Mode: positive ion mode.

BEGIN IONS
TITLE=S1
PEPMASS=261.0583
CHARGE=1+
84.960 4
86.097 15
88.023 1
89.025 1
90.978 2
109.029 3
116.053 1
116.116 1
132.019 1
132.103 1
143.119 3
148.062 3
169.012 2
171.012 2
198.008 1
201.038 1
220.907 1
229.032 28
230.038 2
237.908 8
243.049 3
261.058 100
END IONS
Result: Losses from the precursor: CH4O to 229.032. Low-mass fragments fit 109.029 C6H5O2+. Eluted at 64 s.

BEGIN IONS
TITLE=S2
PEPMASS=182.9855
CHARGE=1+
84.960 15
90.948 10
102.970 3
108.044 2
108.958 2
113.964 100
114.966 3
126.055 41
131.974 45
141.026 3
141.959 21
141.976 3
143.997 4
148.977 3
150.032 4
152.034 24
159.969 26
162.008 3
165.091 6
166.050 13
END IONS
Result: Reads as inorganic or metal-containing ion. (p = 0.80). Eluted at 64 s.

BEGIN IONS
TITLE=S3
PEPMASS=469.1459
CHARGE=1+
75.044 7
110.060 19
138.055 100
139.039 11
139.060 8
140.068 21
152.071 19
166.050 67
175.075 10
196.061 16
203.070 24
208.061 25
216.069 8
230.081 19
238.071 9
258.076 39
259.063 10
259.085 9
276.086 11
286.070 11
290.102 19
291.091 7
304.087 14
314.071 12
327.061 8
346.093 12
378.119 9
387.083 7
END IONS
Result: Candidate ion formulas, none certain: C20H25N2O11+ (95% of fragment height). Top candidate: [M+H]+ of C20H24N2O11. Assuming C20H25N2O11+: peaks explained: 387.083 C18H15N2O8+, 378.119 C18H20NO8+, 346.093 C17H16NO7+, 314.071 C9H16NO11+, 304.087 C8H18NO11+, 290.102 C15H16NO5+, 286.070 C15H12NO5+, 276.086 C14H14NO5+, 258.076 C14H12NO4+, 238.071 C11H12NO5+, 230.081 C13H12NO3+, 208.061 C10H10NO4+, 203.070 C12H11O3+, 196.061 C9H10NO4+, 175.075 C11H11O2+, 166.050 C8H8NO3+, 152.071 C8H10NO2+, 139.039 C7H7O3+, 138.055 C7H8NO2+, 110.060 C6H8NO+, 75.044 C3H7O2+. Eluted at 64 s.

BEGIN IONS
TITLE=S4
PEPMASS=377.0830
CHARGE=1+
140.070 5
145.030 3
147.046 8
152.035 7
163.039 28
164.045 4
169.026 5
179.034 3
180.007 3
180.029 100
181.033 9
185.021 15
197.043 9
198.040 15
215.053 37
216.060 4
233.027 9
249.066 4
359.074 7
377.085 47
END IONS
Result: Tentative composition C16H18NaO9+. Eluted at 65 s.

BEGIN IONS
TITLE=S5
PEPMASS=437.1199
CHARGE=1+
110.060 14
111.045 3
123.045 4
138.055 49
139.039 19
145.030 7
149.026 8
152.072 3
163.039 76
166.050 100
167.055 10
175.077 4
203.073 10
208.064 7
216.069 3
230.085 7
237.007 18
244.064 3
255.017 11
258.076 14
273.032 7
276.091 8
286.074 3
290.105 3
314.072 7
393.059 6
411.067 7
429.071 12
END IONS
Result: Candidate ion formulas, none certain: C20H25N2O5S2+ (89% of fragment height). Low-mass fragments fit 139.039 C7H7O3+, 138.055 C7H8NO2+, 110.060 C6H8NO+. Eluted at 65 s.

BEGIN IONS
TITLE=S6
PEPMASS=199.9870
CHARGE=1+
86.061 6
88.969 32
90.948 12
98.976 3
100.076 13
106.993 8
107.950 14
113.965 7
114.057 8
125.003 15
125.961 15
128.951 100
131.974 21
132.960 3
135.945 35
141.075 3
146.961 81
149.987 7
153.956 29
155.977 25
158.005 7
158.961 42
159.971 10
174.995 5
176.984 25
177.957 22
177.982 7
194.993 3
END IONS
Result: Reads as inorganic or metal-containing ion. (p = 0.80). Eluted at 65 s.

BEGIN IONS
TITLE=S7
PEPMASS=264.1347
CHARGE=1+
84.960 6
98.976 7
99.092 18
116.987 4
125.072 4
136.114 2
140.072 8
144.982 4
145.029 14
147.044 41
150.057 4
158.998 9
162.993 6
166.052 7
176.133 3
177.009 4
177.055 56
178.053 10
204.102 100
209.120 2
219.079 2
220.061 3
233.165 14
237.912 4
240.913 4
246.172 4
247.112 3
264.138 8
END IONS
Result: Tentative composition C13H18N3O3+. (p = 0.59). Eluted at 68 s.
Ranked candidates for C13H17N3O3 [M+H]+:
COc1ccc(OC)c2c1C1CC(N=C(N)N)C2O1 (0.10)
not listed (0.90)
Peak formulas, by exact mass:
204.102 = C12H14NO2+ (CH4N2O lost)
177.055 = C10H9O3+ (C3H9N3 lost)
147.044 = C9H7O2+
145.029 = C9H5O2+
99.092 = C5H11N2+

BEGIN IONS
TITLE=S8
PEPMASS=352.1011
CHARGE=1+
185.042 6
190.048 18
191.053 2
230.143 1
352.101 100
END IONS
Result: Ion C14H19NNaO8+, likely [M+Na]+ of C14H19NO8; structure open. (p = 0.71). Eluted at 68 s.
Ranked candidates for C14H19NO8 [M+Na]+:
Lithospermoside, N#CC=C1C=CC(O)C(O)C1OC1OC(CO)C(O)C(O)C1O (0.10)
not listed (0.90)
Peak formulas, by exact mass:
352.101 = C14H19NNaO8+ (precursor)
190.048 = C8H9NNaO3+
185.042 = C6H10NaO5+

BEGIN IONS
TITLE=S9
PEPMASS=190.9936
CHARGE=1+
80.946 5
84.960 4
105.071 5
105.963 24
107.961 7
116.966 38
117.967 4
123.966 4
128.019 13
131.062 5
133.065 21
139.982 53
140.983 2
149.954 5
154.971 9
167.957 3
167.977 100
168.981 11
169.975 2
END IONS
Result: Reads as inorganic or metal-containing ion. (p = 0.80). Eluted at 69 s.

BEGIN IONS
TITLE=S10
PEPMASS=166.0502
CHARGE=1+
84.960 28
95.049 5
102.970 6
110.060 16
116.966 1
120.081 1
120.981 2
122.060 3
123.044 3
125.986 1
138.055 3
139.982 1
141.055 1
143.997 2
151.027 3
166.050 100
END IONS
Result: Probably not a sample metabolite as such: calcium adduct ion, CaC2H12N3O3+. (p = 0.59). Eluted at 69 s.

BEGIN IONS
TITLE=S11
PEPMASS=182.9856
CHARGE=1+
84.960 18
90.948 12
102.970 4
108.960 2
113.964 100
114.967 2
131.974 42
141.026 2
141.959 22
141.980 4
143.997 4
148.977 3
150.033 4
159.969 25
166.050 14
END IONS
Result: Reads as inorganic or metal-containing ion. (p = 0.80). Eluted at 70 s.

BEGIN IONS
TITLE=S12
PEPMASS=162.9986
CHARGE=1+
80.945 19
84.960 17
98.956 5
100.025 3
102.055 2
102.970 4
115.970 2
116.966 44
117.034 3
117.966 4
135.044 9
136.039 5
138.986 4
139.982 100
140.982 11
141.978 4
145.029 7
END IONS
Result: Reads as inorganic or metal-containing ion. (p = 0.80). Eluted at 70 s.

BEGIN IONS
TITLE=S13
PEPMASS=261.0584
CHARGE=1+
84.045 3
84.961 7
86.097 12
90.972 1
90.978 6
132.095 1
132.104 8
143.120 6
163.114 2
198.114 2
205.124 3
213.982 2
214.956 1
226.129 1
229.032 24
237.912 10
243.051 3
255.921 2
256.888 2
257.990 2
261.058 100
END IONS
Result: Losses from the precursor: CH4O to 229.032. Low-mass fragments fit 84.045 C4H6NO+. Eluted at 70 s.

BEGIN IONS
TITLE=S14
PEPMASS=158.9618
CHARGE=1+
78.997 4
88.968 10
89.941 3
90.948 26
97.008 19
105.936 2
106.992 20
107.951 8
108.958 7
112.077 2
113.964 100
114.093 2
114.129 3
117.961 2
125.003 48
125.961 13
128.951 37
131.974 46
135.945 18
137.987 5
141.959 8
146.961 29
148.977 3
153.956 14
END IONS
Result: Reads as inorganic or metal-containing ion. (p = 0.80). Eluted at 71 s.

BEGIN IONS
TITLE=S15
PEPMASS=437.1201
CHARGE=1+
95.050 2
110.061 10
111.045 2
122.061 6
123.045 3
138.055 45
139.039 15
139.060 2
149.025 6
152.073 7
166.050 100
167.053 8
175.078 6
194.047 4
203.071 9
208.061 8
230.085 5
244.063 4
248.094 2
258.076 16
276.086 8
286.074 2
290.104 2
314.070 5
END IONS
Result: Low-mass fragments fit 139.039 C7H7O3+, 138.055 C7H8NO2+. Eluted at 71 s.

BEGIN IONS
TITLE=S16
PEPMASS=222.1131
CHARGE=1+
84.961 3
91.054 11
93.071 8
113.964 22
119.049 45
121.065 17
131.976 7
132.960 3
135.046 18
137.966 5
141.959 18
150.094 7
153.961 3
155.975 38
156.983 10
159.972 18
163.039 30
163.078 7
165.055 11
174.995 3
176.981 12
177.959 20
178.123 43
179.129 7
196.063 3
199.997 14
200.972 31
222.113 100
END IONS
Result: The ion is C12H16NO3+. Eluted at 71 s.

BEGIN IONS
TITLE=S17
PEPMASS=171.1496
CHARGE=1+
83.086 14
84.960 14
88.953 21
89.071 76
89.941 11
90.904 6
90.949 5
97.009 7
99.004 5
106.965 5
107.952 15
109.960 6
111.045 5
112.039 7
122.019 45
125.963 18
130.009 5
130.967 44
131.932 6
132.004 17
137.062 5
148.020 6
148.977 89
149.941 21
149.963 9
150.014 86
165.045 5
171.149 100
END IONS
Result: Tentative composition C9H19N2O+. A better scan would help confirm this. Much of the strong signal is not assigned to this ion. Eluted at 72 s.

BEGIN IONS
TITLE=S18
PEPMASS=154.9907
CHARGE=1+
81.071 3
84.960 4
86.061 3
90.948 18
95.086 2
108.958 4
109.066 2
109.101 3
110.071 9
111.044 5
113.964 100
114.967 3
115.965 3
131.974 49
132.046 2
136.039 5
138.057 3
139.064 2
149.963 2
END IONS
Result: Reads as inorganic or metal-containing ion. (p = 0.80). Eluted at 73 s.

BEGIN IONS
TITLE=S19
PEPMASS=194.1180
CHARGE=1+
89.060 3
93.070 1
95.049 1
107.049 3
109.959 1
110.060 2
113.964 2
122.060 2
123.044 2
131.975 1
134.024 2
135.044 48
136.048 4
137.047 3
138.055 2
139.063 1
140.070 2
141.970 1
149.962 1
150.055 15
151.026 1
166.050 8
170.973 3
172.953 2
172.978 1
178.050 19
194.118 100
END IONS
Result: Ion C11H16NO2+, likely [M+H]+ of C11H15NO2; structure open. (p = 0.72). Eluted at 73 s.
Peak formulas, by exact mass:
194.118 = C11H16NO2+ (precursor)
150.055 = C8H8NO2+ (C3H8 lost)
140.070 = C7H10NO2+ (C4H6 lost)
135.044 = C8H7O2+ (C3H9N lost)
107.049 = C7H7O+ (C4H9NO lost)

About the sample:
Organism: Zea mays
MS platform: Q-Exactive
Study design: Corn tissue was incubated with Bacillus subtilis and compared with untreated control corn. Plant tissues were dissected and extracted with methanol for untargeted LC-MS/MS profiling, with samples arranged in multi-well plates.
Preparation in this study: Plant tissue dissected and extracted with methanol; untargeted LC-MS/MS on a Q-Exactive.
Treatment: untreated control
Extract: methanol
Material: corn plant tissue
Data set: Corn-Bacillus Interaction V
